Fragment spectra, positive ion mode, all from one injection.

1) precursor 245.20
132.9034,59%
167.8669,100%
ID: Likely inorganic or metal-containing ion. This scan alone may not settle the call. It comes off at 0.3 min.

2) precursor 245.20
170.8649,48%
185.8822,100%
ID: Likely inorganic or metal-containing ion. This scan alone may not settle the call. It comes off at 0.4 min.

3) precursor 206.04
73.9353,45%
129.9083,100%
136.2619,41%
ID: Likely inorganic or metal-containing ion. This scan alone may not settle the call. It comes off at 0.4 min.

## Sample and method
Instrument: ABI Sciex 5600 TripleTOF
Sample: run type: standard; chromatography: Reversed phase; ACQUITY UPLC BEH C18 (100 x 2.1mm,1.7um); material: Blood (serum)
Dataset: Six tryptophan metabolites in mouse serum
